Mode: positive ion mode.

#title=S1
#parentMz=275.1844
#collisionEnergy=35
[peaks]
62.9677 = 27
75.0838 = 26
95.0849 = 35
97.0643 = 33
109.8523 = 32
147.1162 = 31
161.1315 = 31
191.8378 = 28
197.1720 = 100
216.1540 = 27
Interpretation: Ion formula C14H27O5+; adduct and structure open. This scan alone may not settle the call. Some main peaks are unassigned, so the spectrum may be mixed. tR 2.4 min.

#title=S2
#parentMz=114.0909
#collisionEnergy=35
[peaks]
52.9390 = 7
61.0415 = 7
65.9107 = 8
69.0695 = 20 (C5H9+ loss of CH3NO)
72.0804 = 10 (C4H10N+ loss of C2H2O)
114.0907 = 100 (precursor)
Interpretation: C6H12NO+; most likely C6H11NO as [M+H]+. No structure assigned. tR 2.5 min.
Possible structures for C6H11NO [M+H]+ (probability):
- 0.34 Caprolactam, OC1=NCCCCC1
- 0.66 something else

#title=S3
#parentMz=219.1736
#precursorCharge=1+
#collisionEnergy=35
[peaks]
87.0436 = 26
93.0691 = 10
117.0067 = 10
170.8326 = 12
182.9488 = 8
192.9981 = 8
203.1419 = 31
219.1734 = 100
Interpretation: Ion formula probably C15H23O+. tR 2.7 min.

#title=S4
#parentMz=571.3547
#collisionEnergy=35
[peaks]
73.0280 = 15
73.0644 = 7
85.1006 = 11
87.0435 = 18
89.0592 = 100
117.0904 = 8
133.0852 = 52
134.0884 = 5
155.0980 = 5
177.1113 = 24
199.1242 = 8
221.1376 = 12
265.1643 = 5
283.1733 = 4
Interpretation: Not annotated. tR 2.4 min.

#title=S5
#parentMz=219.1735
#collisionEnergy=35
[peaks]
55.0509 = 7
116.0385 = 7
119.0851 = 7 (C9H11+ loss of C6H12O)
159.0911 = 8
160.0752 = 12
203.1425 = 31 (C14H19O+ loss of CH4)
219.1735 = 100 (precursor)
Interpretation: Ion formula probably C15H23O+. tR 2.4 min.

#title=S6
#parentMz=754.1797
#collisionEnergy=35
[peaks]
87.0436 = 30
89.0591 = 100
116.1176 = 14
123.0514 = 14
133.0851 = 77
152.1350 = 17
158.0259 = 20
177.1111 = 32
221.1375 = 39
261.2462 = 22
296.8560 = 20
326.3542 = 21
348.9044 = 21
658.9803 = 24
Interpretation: No annotation. tR 2.5 min.

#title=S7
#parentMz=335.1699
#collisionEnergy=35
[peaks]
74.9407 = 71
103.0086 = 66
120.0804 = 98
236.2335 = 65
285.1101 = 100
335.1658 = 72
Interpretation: Ion formula probably C16H23N4O4+. This scan alone may not settle the call. tR 2.7 min.

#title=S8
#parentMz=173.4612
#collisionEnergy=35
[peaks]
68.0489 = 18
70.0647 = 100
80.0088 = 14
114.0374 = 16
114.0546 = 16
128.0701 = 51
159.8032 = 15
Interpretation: No confident match or formula. tR 2.4 min.

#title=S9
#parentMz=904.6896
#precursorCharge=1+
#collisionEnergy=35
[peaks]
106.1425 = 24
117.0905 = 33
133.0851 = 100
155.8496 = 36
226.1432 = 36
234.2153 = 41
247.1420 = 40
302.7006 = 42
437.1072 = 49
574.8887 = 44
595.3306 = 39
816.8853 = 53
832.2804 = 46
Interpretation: No annotation. tR 2.6 min.

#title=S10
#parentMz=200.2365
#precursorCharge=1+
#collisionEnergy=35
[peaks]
57.0697 = 20 (C4H9+ loss of C9H21N)
60.0803 = 100 (C3H10N+ loss of C10H20)
61.0837 = 33
86.0596 = 16
96.9847 = 13
Interpretation: Tentatively decyltrimethylammonium ion, CCCCCCCCCC[N+](C)(C)C or a related isomer (C13H30N, [M]+). Class: Organonitrogen compounds. tR 2.4 min.
Possible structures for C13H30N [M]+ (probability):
- 0.56 decyltrimethylammonium ion, CCCCCCCCCC[N+](C)(C)C
- 0.44 something else

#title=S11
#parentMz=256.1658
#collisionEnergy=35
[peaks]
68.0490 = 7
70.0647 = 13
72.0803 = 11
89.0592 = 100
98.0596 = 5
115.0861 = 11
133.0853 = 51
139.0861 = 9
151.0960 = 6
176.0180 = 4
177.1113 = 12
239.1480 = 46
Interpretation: Unassigned. The spectrum may be mixed. tR 2.7 min.

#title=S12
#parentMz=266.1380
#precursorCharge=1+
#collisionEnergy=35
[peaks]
59.9391 = 6
89.0996 = 6
100.0751 = 100 (C5H10NO+ loss of C9H10O3)
101.9391 = 6
107.0485 = 30 (C7H7O+ loss of C7H13NO3)
211.1964 = 7
253.2974 = 6
Interpretation: Ion formula probably C14H20NO4+. tR 2.5 min.

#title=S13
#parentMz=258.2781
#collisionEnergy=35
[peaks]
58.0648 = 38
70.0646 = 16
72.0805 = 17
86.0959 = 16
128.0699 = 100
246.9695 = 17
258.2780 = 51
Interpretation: Ion formula probably C16H36NO+. tR 2.4 min.

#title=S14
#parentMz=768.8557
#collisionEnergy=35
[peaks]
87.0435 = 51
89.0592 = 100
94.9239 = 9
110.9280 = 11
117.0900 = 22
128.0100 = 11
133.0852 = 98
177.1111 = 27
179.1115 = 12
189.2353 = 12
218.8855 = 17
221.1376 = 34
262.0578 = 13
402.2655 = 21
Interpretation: Not annotated. The spectrum may be mixed. tR 2.5 min.

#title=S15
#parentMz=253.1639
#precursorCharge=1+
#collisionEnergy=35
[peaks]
57.0087 = 19
59.0488 = 24 (C3H7O+ loss of C8H18O5)
62.9394 = 15
89.0592 = 100 (C4H9O2+ loss of C7H16O4)
98.9837 = 37
124.8667 = 16
133.0854 = 18 (C6H13O3+ loss of C5H12O3)
140.9956 = 19
163.2065 = 16
Interpretation: Ion formula probably C11H25O6+. This scan alone may not settle the call. tR 2.5 min.
Possible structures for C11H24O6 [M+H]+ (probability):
- 0.15 2,5,8,11,14-Pentaoxahexadecan-16-ol, COCCOCCOCCOCCOCCO
- 0.05 COCCOCCOCOCCOCCOC
- 0.04 2,3,4,5,6-pentamethoxyhexan-1-ol, COCC(OC)C(OC)C(OC)C(CO)OC
- 0.03 1,2,4,5,6-pentamethoxyhexan-3-ol, COCC(OC)C(O)C(OC)C(COC)OC
- 0.73 something else

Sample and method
Source: Homo sapiens
Acquired on: Obitrap ID-X Tribrid
Study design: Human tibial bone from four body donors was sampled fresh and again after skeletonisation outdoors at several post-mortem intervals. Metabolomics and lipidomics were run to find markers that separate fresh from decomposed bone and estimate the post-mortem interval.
Run details: clinical group: deceased body donor; time: 790 days post-mortem; method: HILIC, positive ESI, metabolomics; decomposition stage: Skeletonised; material: tibial bone
Title: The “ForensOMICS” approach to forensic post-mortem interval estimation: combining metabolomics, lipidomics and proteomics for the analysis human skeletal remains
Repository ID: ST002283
